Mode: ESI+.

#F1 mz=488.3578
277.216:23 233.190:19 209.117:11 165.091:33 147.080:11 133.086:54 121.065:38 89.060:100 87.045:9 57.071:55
Likely CC(C)(C)CC(C)(C)c1ccc(OCCOCCOCCOCCOCCOCCO)cc1 (C26H46O7, [M+NH4]+). RT = 31.0 min.
Candidates for C26H46O7 [M+NH4]+, with the chance of each: 0.76 CC(C)(C)CC(C)(C)c1ccc(OCCOCCOCCOCCOCCOCCO)cc1; 0.24 other
Peak assignments: 57.071: C4H9+ (*C(C)(C)C); 87.045: C4H7O2+; 121.065: C8H9O+; 147.080: C10H11O+; 165.091: C10H13O2+; 209.117: C12H17O3+; 233.190: C16H25O+ (*CCOc1ccc(C(C)(C)CC(C)(C)C)cc1)

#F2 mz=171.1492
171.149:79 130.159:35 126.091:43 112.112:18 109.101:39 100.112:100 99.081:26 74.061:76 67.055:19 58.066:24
Likely formula C9H18N2O ([M+H]+, ion C9H19N2O+). RT = 31.0 min.
Peak assignments: 58.066: C3H8N+; 67.055: C5H7+; 74.061: C3H8NO+ (loss of C6H11N); 99.081: C6H11O+ (loss of C3H8N2); 100.112: C6H14N+ (loss of C3H5NO); 109.101: C8H13+ (loss of CH6N2O); 112.112: C7H14N+ (loss of C2H5NO); 126.091: C7H12NO+ (loss of C2H7N); 171.149: C9H19N2O+ (precursor)

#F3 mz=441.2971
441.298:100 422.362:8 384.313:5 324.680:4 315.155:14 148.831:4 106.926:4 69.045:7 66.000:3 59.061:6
Ion formula C26H42NaO4+; adduct and structure open. A better scan would help confirm this. RT = 31.0 min

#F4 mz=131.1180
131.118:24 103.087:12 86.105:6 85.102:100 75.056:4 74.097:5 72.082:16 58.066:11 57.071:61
Likely formula C6H14N2O ([M+H]+, ion C6H15N2O+). RT = 31.0 min.
Candidates for C6H14N2O [M+H]+, with the chance of each: 0.31 N-butyl-N-ethylnitrous amide, CCCCN(CC)N=O; 0.69 other
Peak assignments: 57.071: C4H9+ (loss of C2H6N2O); 58.066: C3H8N+ (loss of C3H7NO); 72.082: C4H10N+ (loss of C2H5NO); 74.097: C4H12N+ (loss of C2H3NO); 75.056: C2H7N2O+ (loss of C4H8); 103.087: C4H11N2O+ (loss of C2H4); 131.118: C6H15N2O+ (precursor)

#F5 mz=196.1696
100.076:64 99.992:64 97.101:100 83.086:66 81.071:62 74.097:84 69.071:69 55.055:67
Likely formula C12H21NO ([M+H]+, ion C12H22NO+). RT = 31.1 min.
Peak assignments: 55.055: C4H7+; 69.071: C5H9+; 74.097: C4H12N+; 81.071: C6H9+; 83.086: C6H11+; 97.101: C7H13+ (loss of C5H9NO); 100.076: C5H10NO+ (loss of C7H12)

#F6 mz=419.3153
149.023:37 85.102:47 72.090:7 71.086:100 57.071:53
Likely formula C26H42O4 ([M+H]+, ion C26H43O4+). RT = 31.1 min.
Candidates for C26H42O4 [M+H]+, with the chance of each: 0.30 Diisononyl phthalate, CC(C)CCCCCCOC(=O)c1ccccc1C(=O)OCCCCCCC(C)C; 0.05 Bis(3,5,5-trimethylhexyl) phthalate, CC(CCOC(=O)c1ccccc1C(=O)OCCC(C)CC(C)(C)C)CC(C)(C)C; 0.03 bis(2,4-dimethylheptyl) benzene-1,2-dicarboxylate, CCCC(C)CC(C)COC(=O)c1ccccc1C(=O)OCC(C)CC(C)CCC; 0.62 other
Peak assignments: 57.071: C4H9+; 71.086: C5H11+; 85.102: C6H13+; 149.023: C8H5O3+

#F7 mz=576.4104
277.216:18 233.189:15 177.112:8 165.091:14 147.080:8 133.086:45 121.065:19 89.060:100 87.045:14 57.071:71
Likely Anapoe-X-114, CC(C)(C)CC(C)(C)c1ccc(OCCOCCOCCOCCOCCOCCOCCOCCO)cc1 (C30H54O9, [M+NH4]+). RT = 31.1 min.
Candidates for C30H54O9 [M+NH4]+, with the chance of each: 0.72 Anapoe-X-114, CC(C)(C)CC(C)(C)c1ccc(OCCOCCOCCOCCOCCOCCOCCOCCO)cc1; 0.28 other
Peak assignments: 57.071: C4H9+ (*C(C)(C)C); 87.045: C4H7O2+; 89.060: C4H9O2+ (*CCOCCO); 121.065: C8H9O+; 133.086: C6H13O3+ (*CCOCCOCCO); 147.080: C10H11O+; 165.091: C10H13O2+; 177.112: C8H17O4+ (*CCOCCOCCOCCO); 233.189: C16H25O+ (*CCOc1ccc(C(C)(C)CC(C)(C)C)cc1); 277.216: C18H29O2+ (*CCOCCOc1ccc(C(C)(C)CC(C)(C)C)cc1)

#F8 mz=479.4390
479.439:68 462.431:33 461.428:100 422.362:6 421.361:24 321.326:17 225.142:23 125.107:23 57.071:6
Neutral losses: H2O to 461.428. Low-mass fragments fit 125.107 C7H13N2+. Formula: undetermined. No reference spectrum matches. RT = 31.1 min

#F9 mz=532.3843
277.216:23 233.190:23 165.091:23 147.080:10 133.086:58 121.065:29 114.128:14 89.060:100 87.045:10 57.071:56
Likely CC(C)(C)CC(C)(C)c1ccc(OCCOCCOCCOCCOCCOCCOCCO)cc1 (C28H50O8, [M+NH4]+). RT = 31.1 min.
Candidates for C28H50O8 [M+NH4]+, with the chance of each: 0.78 CC(C)(C)CC(C)(C)c1ccc(OCCOCCOCCOCCOCCOCCOCCO)cc1; 0.22 other
Peak assignments: 57.071: C4H9+ (*C(C)(C)C); 87.045: C4H7O2+; 121.065: C8H9O+; 147.080: C10H11O+; 165.091: C10H13O2+; 233.190: C16H25O+ (*CCOc1ccc(C(C)(C)CC(C)(C)C)cc1); 277.216: C18H29O2+ (*CCOCCOc1ccc(C(C)(C)CC(C)(C)C)cc1)

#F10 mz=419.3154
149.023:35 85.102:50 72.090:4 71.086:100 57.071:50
Likely formula C26H42O4 ([M+H]+, ion C26H43O4+). Class: Benzene and substituted derivatives. RT = 31.1 min.
Candidates for C26H42O4 [M+H]+, with the chance of each: 0.30 Diisononyl phthalate, CC(C)CCCCCCOC(=O)c1ccccc1C(=O)OCCCCCCC(C)C; 0.05 Bis(3,5,5-trimethylhexyl) phthalate, CC(CCOC(=O)c1ccccc1C(=O)OCCC(C)CC(C)(C)C)CC(C)(C)C; 0.03 bis(2,4-dimethylheptyl) benzene-1,2-dicarboxylate, CCCC(C)CC(C)COC(=O)c1ccccc1C(=O)OCC(C)CC(C)CCC; 0.62 other
Peak assignments: 57.071: C4H9+; 71.086: C5H11+; 85.102: C6H13+; 149.023: C8H5O3+

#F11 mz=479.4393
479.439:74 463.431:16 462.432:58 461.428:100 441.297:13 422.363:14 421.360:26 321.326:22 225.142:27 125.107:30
Neutral losses: H2O to 461.428. Low-mass fragments fit 125.107 C7H13N2+. Formula: undetermined. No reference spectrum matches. RT = 31.1 min

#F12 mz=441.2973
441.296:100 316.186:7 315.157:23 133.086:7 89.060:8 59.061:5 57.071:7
Tentatively Diisononyl phthalate, CC(C)CCCCCCOC(=O)c1ccccc1C(=O)OCCCCCCC(C)C or a related isomer (C26H42O4, [M+Na]+). RT = 31.1 min.
Candidates for C26H42O4 [M+Na]+, with the chance of each: 0.56 Diisononyl phthalate, CC(C)CCCCCCOC(=O)c1ccccc1C(=O)OCCCCCCC(C)C; 0.03 bis(2-ethylheptyl) benzene-1,2-dicarboxylate, CCCCCC(CC)COC(=O)c1ccccc1C(=O)OCC(CC)CCCCC; 0.41 other
Peak assignments: 57.071: C4H9+; 315.157: C17H24NaO4+; 441.296: C26H42NaO4+ (precursor)

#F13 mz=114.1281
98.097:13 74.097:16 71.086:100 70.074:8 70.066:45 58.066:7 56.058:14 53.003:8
Best ion formula, uncertain: C7H16N+. RT = 31.1 min.
Peak assignments: 58.066: C3H8N+ (loss of C4H8); 70.066: C4H8N+ (loss of C3H8); 71.086: C5H11+ (loss of C2H5N); 74.097: C4H12N+ (loss of C3H4); 98.097: C6H12N+ (loss of CH4)

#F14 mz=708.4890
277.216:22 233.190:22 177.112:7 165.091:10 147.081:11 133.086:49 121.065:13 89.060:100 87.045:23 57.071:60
Likely Octoxynol-11, CC(C)(C)CC(C)(C)c1ccc(OCCOCCOCCOCCOCCOCCOCCOCCOCCOCCOCCO)cc1 (C36H66O12, [M+NH4]+). Class: Benzene and substituted derivatives. RT = 31.1 min.
Candidates for C36H66O12 [M+NH4]+, with the chance of each: 0.76 Octoxynol-11, CC(C)(C)CC(C)(C)c1ccc(OCCOCCOCCOCCOCCOCCOCCOCCOCCOCCOCCO)cc1; 0.03 CCCCCCCCc1ccc(OCCOCCOCCOCCOCCOCCOCCOCCOCCOCCOCCO)cc1; 0.21 other
Peak assignments: 57.071: C4H9+ (*C(C)(C)C); 87.045: C4H7O2+; 89.060: C4H9O2+ (*CCOCCO); 121.065: C8H9O+; 133.086: C6H13O3+ (*CCOCCOCCO); 147.081: C10H11O+; 165.091: C10H13O2+; 177.112: C8H17O4+ (*CCOCCOCCOCCO); 233.190: C16H25O+ (*CCOc1ccc(C(C)(C)CC(C)(C)C)cc1); 277.216: C18H29O2+ (*CCOCCOc1ccc(C(C)(C)CC(C)(C)C)cc1)

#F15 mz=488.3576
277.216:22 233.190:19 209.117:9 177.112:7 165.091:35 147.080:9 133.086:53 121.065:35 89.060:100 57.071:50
Likely CC(C)(C)CC(C)(C)c1ccc(OCCOCCOCCOCCOCCOCCO)cc1 (C26H46O7, [M+NH4]+). RT = 31.2 min.
Candidates for C26H46O7 [M+NH4]+, with the chance of each: 0.76 CC(C)(C)CC(C)(C)c1ccc(OCCOCCOCCOCCOCCOCCO)cc1; 0.24 other
Peak assignments: 57.071: C4H9+ (*C(C)(C)C); 121.065: C8H9O+; 147.080: C10H11O+; 165.091: C10H13O2+; 209.117: C12H17O3+; 233.190: C16H25O+ (*CCOc1ccc(C(C)(C)CC(C)(C)C)cc1)

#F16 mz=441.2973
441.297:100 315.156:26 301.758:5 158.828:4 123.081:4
Likely formula C26H42O4 ([M+Na]+, ion C26H42NaO4+). RT = 31.2 min.
Candidates for C26H42O4 [M+Na]+, with the chance of each: 0.26 Diisononyl phthalate, CC(C)CCCCCCOC(=O)c1ccccc1C(=O)OCCCCCCC(C)C; 0.06 bis(2,5-dimethylheptyl) benzene-1,2-dicarboxylate, CCC(C)CCC(C)COC(=O)c1ccccc1C(=O)OCC(C)CCC(C)CC; 0.05 Bis(3,5,5-trimethylhexyl) phthalate, CC(CCOC(=O)c1ccccc1C(=O)OCCC(C)CC(C)(C)C)CC(C)(C)C; 0.04 bis(2-methyloctyl) benzene-1,2-dicarboxylate, CCCCCCC(C)COC(=O)c1ccccc1C(=O)OCC(C)CCCCCC; 0.04 bis(2-ethylheptyl) benzene-1,2-dicarboxylate, CCCCCC(CC)COC(=O)c1ccccc1C(=O)OCC(CC)CCCCC; 0.55 other
Peak assignments: 123.081: C8H11O+; 315.156: C17H24NaO4+; 441.297: C26H42NaO4+ (precursor)

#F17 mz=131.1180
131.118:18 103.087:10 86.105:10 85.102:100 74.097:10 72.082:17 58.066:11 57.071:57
Likely formula C6H14N2O ([M+H]+, ion C6H15N2O+). RT = 31.2 min

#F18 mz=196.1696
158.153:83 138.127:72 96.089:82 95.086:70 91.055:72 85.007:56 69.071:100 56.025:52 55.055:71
Best ion formula, uncertain: C12H22NO+. RT = 31.2 min.
Candidates for C12H21NO [M+H]+, with the chance of each: 0.22 Cornifronin A, CCCCC(C)C=C(C)C=CC(N)=O; 0.08 N,N,1,3,3-pentamethyl-2-oxabicyclo[2.2.2]oct-5-en-6-amine, CN(C)C1=CC2CCC1(C)OC2(C)C; 0.70 other
Peak assignments: 55.055: C4H7+; 69.071: C5H9+; 91.055: C7H7+; 95.086: C7H11+; 138.127: C9H16N+ (loss of C3H6O); 158.153: C9H20NO+ (loss of C3H2)

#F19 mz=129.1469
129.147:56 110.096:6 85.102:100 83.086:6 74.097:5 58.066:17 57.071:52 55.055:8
Formula: undetermined. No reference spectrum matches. RT = 31.2 min

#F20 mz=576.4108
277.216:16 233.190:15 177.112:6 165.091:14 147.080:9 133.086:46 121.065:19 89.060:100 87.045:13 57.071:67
Likely Anapoe-X-114, CC(C)(C)CC(C)(C)c1ccc(OCCOCCOCCOCCOCCOCCOCCOCCO)cc1 (C30H54O9, [M+NH4]+). RT = 31.2 min.
Candidates for C30H54O9 [M+NH4]+, with the chance of each: 0.72 Anapoe-X-114, CC(C)(C)CC(C)(C)c1ccc(OCCOCCOCCOCCOCCOCCOCCOCCO)cc1; 0.28 other
Peak assignments: 57.071: C4H9+ (*C(C)(C)C); 87.045: C4H7O2+; 89.060: C4H9O2+ (*CCOCCO); 121.065: C8H9O+; 133.086: C6H13O3+ (*CCOCCOCCO); 147.080: C10H11O+; 165.091: C10H13O2+; 177.112: C8H17O4+ (*CCOCCOCCOCCO); 233.190: C16H25O+ (*CCOc1ccc(C(C)(C)CC(C)(C)C)cc1); 277.216: C18H29O2+ (*CCOCCOc1ccc(C(C)(C)CC(C)(C)C)cc1)

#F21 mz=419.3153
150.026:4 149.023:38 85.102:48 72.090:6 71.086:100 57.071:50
Likely formula C26H42O4 ([M+H]+, ion C26H43O4+). RT = 31.2 min.
Candidates for C26H42O4 [M+H]+, with the chance of each: 0.30 Diisononyl phthalate, CC(C)CCCCCCOC(=O)c1ccccc1C(=O)OCCCCCCC(C)C; 0.05 Bis(3,5,5-trimethylhexyl) phthalate, CC(CCOC(=O)c1ccccc1C(=O)OCCC(C)CC(C)(C)C)CC(C)(C)C; 0.03 bis(2,4-dimethylheptyl) benzene-1,2-dicarboxylate, CCCC(C)CC(C)COC(=O)c1ccccc1C(=O)OCC(C)CC(C)CCC; 0.62 other
Peak assignments: 57.071: C4H9+; 71.086: C5H11+; 85.102: C6H13+; 149.023: C8H5O3+

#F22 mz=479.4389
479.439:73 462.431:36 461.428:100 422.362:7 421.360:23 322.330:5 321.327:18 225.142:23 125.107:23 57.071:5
Neutral losses: H2O to 461.428. Low-mass fragments fit 125.107 C7H13N2+. Formula: undetermined. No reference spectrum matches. RT = 31.2 min

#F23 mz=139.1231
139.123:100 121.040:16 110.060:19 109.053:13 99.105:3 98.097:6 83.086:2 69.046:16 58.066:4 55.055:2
Best ion formula, uncertain: C8H15N2+. The call may need more than this one scan. RT = 31.2 min

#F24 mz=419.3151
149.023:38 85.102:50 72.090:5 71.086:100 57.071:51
Likely formula C26H42O4 ([M+H]+, ion C26H43O4+). RT = 31.3 min.
Candidates for C26H42O4 [M+H]+, with the chance of each: 0.30 Diisononyl phthalate, CC(C)CCCCCCOC(=O)c1ccccc1C(=O)OCCCCCCC(C)C; 0.05 Bis(3,5,5-trimethylhexyl) phthalate, CC(CCOC(=O)c1ccccc1C(=O)OCCC(C)CC(C)(C)C)CC(C)(C)C; 0.03 bis(2,4-dimethylheptyl) benzene-1,2-dicarboxylate, CCCC(C)CC(C)COC(=O)c1ccccc1C(=O)OCC(C)CC(C)CCC; 0.62 other
Peak assignments: 57.071: C4H9+; 71.086: C5H11+; 85.102: C6H13+; 149.023: C8H5O3+

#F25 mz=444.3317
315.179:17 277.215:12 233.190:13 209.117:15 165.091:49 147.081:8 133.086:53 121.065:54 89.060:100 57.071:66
Likely CC(C)(C)CC(C)(C)c1ccc(OCCOCCOCCOCCOCCO)cc1 (C24H42O6, [M+NH4]+). Class: Benzene and substituted derivatives. RT = 31.3 min.
Candidates for C24H42O6 [M+NH4]+, with the chance of each: 0.75 CC(C)(C)CC(C)(C)c1ccc(OCCOCCOCCOCCOCCO)cc1; 0.25 other
Peak assignments: 57.071: C4H9+ (*C(C)(C)C); 121.065: C8H9O+; 147.081: C10H11O+; 165.091: C10H13O2+; 209.117: C12H17O3+; 233.190: C16H25O+ (*CCOc1ccc(C(C)(C)CC(C)(C)C)cc1); 315.179: C16H27O6+ (*c1ccc(OCCOCCOCCOCCOCCO)cc1)

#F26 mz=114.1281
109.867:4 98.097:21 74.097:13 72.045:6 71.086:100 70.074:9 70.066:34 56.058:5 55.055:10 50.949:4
Best ion formula, uncertain: C7H16N+. RT = 31.3 min.
Peak assignments: 55.055: C4H7+ (loss of C3H9N); 70.066: C4H8N+ (loss of C3H8); 71.086: C5H11+ (loss of C2H5N); 74.097: C4H12N+ (loss of C3H4); 98.097: C6H12N+ (loss of CH4)

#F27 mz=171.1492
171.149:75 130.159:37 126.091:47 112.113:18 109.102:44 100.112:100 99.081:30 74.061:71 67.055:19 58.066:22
Likely formula C9H18N2O ([M+H]+, ion C9H19N2O+). RT = 31.3 min.
Peak assignments: 58.066: C3H8N+; 67.055: C5H7+; 74.061: C3H8NO+ (loss of C6H11N); 99.081: C6H11O+ (loss of C3H8N2); 100.112: C6H14N+ (loss of C3H5NO); 109.102: C8H13+ (loss of CH6N2O); 112.113: C7H14N+ (loss of C2H5NO); 126.091: C7H12NO+ (loss of C2H7N); 171.149: C9H19N2O+ (precursor)

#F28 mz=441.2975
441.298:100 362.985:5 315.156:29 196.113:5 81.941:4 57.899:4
Best ion formula, uncertain: C26H42NaO4+. Class: Benzene and substituted derivatives. RT = 31.4 min.
Candidates for C26H42O4 [M+Na]+, with the chance of each: 0.26 Diisononyl phthalate, CC(C)CCCCCCOC(=O)c1ccccc1C(=O)OCCCCCCC(C)C; 0.74 other
Peak assignments: 315.156: C17H24NaO4+; 441.298: C26H42NaO4+ (precursor)

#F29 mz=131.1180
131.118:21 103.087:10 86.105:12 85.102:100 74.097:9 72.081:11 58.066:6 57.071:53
Likely formula C6H14N2O ([M+H]+, ion C6H15N2O+). RT = 31.4 min

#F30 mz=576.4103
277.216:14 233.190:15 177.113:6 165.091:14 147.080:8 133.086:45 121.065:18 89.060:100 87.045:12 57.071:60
Likely Anapoe-X-114, CC(C)(C)CC(C)(C)c1ccc(OCCOCCOCCOCCOCCOCCOCCOCCO)cc1 (C30H54O9, [M+NH4]+). RT = 31.4 min.
Candidates for C30H54O9 [M+NH4]+, with the chance of each: 0.72 Anapoe-X-114, CC(C)(C)CC(C)(C)c1ccc(OCCOCCOCCOCCOCCOCCOCCOCCO)cc1; 0.28 other
Peak assignments: 57.071: C4H9+ (*C(C)(C)C); 87.045: C4H7O2+; 89.060: C4H9O2+ (*CCOCCO); 121.065: C8H9O+; 133.086: C6H13O3+ (*CCOCCOCCO); 147.080: C10H11O+; 165.091: C10H13O2+; 177.113: C8H17O4+ (*CCOCCOCCOCCO); 233.190: C16H25O+ (*CCOc1ccc(C(C)(C)CC(C)(C)C)cc1); 277.216: C18H29O2+ (*CCOCCOc1ccc(C(C)(C)CC(C)(C)C)cc1)

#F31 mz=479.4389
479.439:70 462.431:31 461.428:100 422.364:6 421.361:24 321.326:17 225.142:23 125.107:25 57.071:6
Neutral losses: H2O to 461.428. Low-mass fragments fit 125.107 C7H13N2+. Formula: undetermined. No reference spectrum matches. RT = 31.4 min

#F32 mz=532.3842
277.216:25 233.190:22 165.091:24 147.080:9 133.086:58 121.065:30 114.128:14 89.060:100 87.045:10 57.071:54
Likely CC(C)(C)CC(C)(C)c1ccc(OCCOCCOCCOCCOCCOCCOCCO)cc1 (C28H50O8, [M+NH4]+). RT = 31.4 min.
Candidates for C28H50O8 [M+NH4]+, with the chance of each: 0.78 CC(C)(C)CC(C)(C)c1ccc(OCCOCCOCCOCCOCCOCCOCCO)cc1; 0.22 other
Peak assignments: 57.071: C4H9+ (*C(C)(C)C); 87.045: C4H7O2+; 121.065: C8H9O+; 147.080: C10H11O+; 165.091: C10H13O2+; 233.190: C16H25O+ (*CCOc1ccc(C(C)(C)CC(C)(C)C)cc1); 277.216: C18H29O2+ (*CCOCCOc1ccc(C(C)(C)CC(C)(C)C)cc1)

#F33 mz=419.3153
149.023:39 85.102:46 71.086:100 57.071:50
Likely formula C26H42O4 ([M+H]+, ion C26H43O4+). RT = 31.4 min.
Candidates for C26H42O4 [M+H]+, with the chance of each: 0.30 Diisononyl phthalate, CC(C)CCCCCCOC(=O)c1ccccc1C(=O)OCCCCCCC(C)C; 0.05 Bis(3,5,5-trimethylhexyl) phthalate, CC(CCOC(=O)c1ccccc1C(=O)OCCC(C)CC(C)(C)C)CC(C)(C)C; 0.03 bis(2,4-dimethylheptyl) benzene-1,2-dicarboxylate, CCCC(C)CC(C)COC(=O)c1ccccc1C(=O)OCC(C)CC(C)CCC; 0.62 other
Peak assignments: 57.071: C4H9+; 71.086: C5H11+; 85.102: C6H13+; 149.023: C8H5O3+

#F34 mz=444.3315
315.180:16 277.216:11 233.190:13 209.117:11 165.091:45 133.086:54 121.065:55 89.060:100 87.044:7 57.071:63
Likely CC(C)(C)CC(C)(C)c1ccc(OCCOCCOCCOCCOCCO)cc1 (C24H42O6, [M+NH4]+). RT = 31.4 min.
Candidates for C24H42O6 [M+NH4]+, with the chance of each: 0.75 CC(C)(C)CC(C)(C)c1ccc(OCCOCCOCCOCCOCCO)cc1; 0.25 other
Peak assignments: 57.071: C4H9+ (*C(C)(C)C); 87.044: C4H7O2+; 121.065: C8H9O+; 165.091: C10H13O2+; 209.117: C12H17O3+; 233.190: C16H25O+ (*CCOc1ccc(C(C)(C)CC(C)(C)C)cc1); 315.180: C16H27O6+ (*c1ccc(OCCOCCOCCOCCOCCO)cc1)

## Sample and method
Species named by the depositors: Water
Study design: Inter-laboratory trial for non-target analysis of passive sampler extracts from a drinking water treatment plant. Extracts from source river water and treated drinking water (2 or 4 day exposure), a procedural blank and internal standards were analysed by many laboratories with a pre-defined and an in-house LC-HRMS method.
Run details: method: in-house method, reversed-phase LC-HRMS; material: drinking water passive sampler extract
